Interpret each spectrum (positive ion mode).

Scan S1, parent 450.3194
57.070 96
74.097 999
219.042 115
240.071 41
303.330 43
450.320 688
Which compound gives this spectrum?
By mass alone: 74.097 C4H12N+, 57.070 C4H9+. tR 8.7 min.

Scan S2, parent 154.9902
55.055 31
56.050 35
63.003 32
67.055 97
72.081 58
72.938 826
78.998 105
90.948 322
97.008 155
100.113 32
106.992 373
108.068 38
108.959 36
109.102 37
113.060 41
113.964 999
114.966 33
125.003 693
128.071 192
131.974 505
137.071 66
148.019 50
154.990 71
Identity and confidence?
Reads as iron adduct ion (FeC4H7N2O+). tR 8.7 min.

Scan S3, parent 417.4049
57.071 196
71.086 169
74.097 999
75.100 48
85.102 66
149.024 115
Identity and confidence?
Candidate ion formulas, none certain: C24H53N2O3+, score 0.63. If right, neutral C24H52N2O3, [M+H]+. Under C24H53N2O3+: fragment formulas: 85.102 C6H13+, 74.097 C4H12N+, 71.086 C5H11+, 57.071 C4H9+. tR 8.7 min.

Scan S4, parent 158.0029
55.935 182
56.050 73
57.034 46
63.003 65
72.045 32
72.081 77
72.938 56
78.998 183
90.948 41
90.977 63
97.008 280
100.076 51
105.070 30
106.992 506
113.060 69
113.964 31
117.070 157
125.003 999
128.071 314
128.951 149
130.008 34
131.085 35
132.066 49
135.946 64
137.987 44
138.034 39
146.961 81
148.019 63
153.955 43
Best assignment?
Unassigned. tR 8.7 min.

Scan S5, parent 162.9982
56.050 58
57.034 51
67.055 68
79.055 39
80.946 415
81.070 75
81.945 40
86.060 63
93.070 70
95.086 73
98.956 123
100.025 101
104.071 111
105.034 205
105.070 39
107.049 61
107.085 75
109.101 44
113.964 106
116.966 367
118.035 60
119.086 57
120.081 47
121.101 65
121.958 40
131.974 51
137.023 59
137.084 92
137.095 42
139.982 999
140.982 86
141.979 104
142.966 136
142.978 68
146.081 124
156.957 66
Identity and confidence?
Reads as inorganic or metal-containing ion. A better scan would help confirm this. tR 8.7 min.

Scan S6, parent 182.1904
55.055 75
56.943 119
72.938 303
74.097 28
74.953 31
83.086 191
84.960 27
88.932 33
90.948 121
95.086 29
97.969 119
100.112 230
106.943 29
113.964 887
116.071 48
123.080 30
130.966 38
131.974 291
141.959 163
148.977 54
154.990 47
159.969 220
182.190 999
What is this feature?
Best ion formula, uncertain: C12H24N+. Some main peaks are unassigned, so the spectrum may be mixed. tR 8.7 min.

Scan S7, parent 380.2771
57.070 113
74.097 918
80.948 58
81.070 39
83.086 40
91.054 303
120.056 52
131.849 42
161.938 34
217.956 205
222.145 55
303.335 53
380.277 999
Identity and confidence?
Best ion formula, uncertain: C20H39NNaO4+. This ion alone may not settle the call. tR 8.7 min.
Assigned peaks: m/z 57.070 C4H9+; m/z 74.097 C4H12N+; m/z 81.070 C6H9+; m/z 83.086 C6H11+; m/z 91.054 C7H7+; m/z 380.277 precursor

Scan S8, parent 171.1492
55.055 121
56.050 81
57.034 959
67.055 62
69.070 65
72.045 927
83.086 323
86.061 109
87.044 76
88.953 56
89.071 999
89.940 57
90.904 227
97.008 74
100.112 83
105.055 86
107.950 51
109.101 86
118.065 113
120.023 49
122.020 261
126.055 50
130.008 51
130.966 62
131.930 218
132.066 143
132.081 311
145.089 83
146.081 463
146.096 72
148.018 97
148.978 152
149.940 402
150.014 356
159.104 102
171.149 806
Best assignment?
Likely formula C9H18N2O ([M+H]+, ion C9H19N2O+). tR 8.7 min.
Assigned peaks: m/z 55.055 C4H7+; m/z 56.050 C3H6N+; m/z 57.034 C3H5O+; m/z 67.055 C5H7+; m/z 69.070 C5H9+; m/z 72.045 C3H6NO+ (C6H13N lost); m/z 83.086 C6H11+ (C3H8N2O lost); m/z 86.061 C4H8NO+ (C5H11N lost); m/z 89.071 C3H9N2O+ (C6H10 lost); m/z 100.112 C6H14N+ (C3H5NO lost); m/z 109.101 C8H13+ (CH6N2O lost); m/z 171.149 precursor

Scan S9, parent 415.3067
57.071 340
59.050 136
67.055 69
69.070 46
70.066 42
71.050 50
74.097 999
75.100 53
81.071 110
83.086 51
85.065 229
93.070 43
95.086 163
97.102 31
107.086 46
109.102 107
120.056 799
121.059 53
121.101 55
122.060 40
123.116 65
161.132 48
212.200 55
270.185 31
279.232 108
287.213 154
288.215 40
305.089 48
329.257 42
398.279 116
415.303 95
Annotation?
By mass alone: 121.101 C9H13+, 120.056 C6H6N3+, 109.102 C8H13+, 95.086 C7H11+, 85.065 C5H9O+, 83.086 C6H11+, 81.071 C6H9+, 74.097 C4H12N+, 71.050 C4H7O+, 67.055 C5H7+, 59.050 C3H7O+. tR 8.7 min.

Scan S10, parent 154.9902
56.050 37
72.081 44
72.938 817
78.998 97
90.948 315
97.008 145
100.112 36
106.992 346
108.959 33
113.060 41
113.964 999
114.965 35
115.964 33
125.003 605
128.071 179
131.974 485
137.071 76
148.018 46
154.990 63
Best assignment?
Reads as iron adduct ion (FeC4H7N2O+). tR 8.8 min.

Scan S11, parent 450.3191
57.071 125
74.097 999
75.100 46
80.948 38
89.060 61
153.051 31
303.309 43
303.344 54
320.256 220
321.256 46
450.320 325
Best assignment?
By mass alone: 89.060 C4H9O2+, 74.097 C4H12N+, 57.071 C4H9+. Candidate ion formulas, none certain: C24H45NNaO5+, score 0.12. tR 8.8 min.

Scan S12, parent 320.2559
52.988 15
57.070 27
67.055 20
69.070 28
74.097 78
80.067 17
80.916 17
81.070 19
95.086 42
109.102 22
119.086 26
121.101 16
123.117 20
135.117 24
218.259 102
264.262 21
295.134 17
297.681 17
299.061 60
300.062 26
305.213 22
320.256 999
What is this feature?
By mass alone: 123.117 C9H15+, 119.086 C9H11+, 109.102 C8H13+, 95.086 C7H11+, 81.070 C6H9+, 74.097 C4H12N+, 69.070 C5H9+, 67.055 C5H7+, 57.070 C4H9+. tR 8.8 min.

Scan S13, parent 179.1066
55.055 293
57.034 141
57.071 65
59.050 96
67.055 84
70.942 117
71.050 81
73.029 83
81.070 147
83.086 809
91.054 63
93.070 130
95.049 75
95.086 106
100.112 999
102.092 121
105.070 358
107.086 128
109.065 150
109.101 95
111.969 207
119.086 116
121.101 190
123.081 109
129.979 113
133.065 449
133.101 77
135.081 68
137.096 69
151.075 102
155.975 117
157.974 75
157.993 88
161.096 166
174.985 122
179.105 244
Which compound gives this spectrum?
Likely formula C11H14O2 ([M+H]+, ion C11H15O2+). tR 8.8 min.
Assigned peaks: m/z 55.055 C4H7+; m/z 57.034 C3H5O+; m/z 57.071 C4H9+; m/z 59.050 C3H7O+; m/z 67.055 C5H7+; m/z 71.050 C4H7O+; m/z 73.029 C3H5O2+; m/z 81.070 C6H9+ (C5H6O2 lost); m/z 83.086 C6H11+ (C5H4O2 lost); m/z 91.054 C7H7+ (C4H8O2 lost); m/z 93.070 C7H9+ (C4H6O2 lost); m/z 95.049 C6H7O+ (C5H8O lost); m/z 95.086 C7H11+ (C4H4O2 lost); m/z 105.070 C8H9+ (C3H6O2 lost); m/z 107.086 C8H11+ (C3H4O2 lost); m/z 109.065 C7H9O+ (C4H6O lost); m/z 109.101 C8H13+ (C3H2O2 lost); m/z 119.086 C9H11+ (C2H4O2 lost); m/z 121.101 C9H13+ (C2H2O2 lost); m/z 123.081 C8H11O+ (C3H4O lost); m/z 133.065 C9H9O+ (C2H6O lost); m/z 133.101 C10H13+ (CH2O2 lost); m/z 135.081 C9H11O+ (C2H4O lost); m/z 137.096 C9H13O+ (C2H2O lost); m/z 151.075 C9H11O2+ (C2H4 lost); m/z 161.096 C11H13O+ (H2O lost); m/z 179.105 precursor

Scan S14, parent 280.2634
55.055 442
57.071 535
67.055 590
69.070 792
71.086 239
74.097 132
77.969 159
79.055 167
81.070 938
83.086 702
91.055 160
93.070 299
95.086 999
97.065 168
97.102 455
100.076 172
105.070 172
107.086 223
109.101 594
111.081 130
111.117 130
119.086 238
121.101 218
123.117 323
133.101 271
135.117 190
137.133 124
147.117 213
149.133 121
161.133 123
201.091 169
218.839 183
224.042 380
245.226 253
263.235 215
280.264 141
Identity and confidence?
A weak lead: FA 18:2 amide, C18H33NO, [M+H]+. tR 8.8 min.
Assigned peaks: m/z 55.055 C4H7+; m/z 57.071 C4H9+; m/z 67.055 C5H7+; m/z 69.070 C5H9+; m/z 71.086 C5H11+; m/z 74.097 C4H12N+; m/z 79.055 C6H7+; m/z 81.070 C6H9+; m/z 83.086 C6H11+; m/z 91.055 C7H7+; m/z 93.070 C7H9+; m/z 95.086 C7H11+; m/z 97.065 C6H9O+; m/z 97.102 C7H13+; m/z 100.076 C5H10NO+; m/z 105.070 C8H9+; m/z 107.086 C8H11+; m/z 109.101 C8H13+; m/z 111.081 C7H11O+; m/z 111.117 C8H15+; m/z 119.086 C9H11+; m/z 121.101 C9H13+; m/z 123.117 C9H15+; m/z 133.101 C10H13+; m/z 135.117 C10H15+; m/z 137.133 C10H17+; m/z 147.117 C11H15+; m/z 149.133 C11H17+; m/z 280.264 precursor

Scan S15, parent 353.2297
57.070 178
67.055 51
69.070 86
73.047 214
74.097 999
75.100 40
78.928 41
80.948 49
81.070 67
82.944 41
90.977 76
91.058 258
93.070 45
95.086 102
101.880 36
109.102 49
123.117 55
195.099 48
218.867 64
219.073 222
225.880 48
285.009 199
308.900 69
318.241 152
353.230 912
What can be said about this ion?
Best ion formula, uncertain: C18H34NaO5+. This ion alone may not settle the call. Some main peaks are unassigned, so the spectrum may be mixed. tR 8.8 min.

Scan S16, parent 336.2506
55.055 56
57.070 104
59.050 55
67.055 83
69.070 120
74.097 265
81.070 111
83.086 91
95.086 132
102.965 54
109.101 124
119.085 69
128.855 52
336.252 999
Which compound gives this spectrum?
By mass alone: 109.101 C8H13+, 95.086 C7H11+, 83.086 C6H11+, 81.070 C6H9+, 74.097 C4H12N+, 69.070 C5H9+, 67.055 C5H7+, 57.070 C4H9+, 55.055 C4H7+. tR 8.8 min.

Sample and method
Source given for the study: environmental samples
Mass spectrometer: Q Exactive HF
Preparation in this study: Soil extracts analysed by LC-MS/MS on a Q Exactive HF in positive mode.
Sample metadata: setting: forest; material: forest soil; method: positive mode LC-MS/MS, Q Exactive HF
Title: Tuebingen Forest Soil Meta-Metabolome
MassIVE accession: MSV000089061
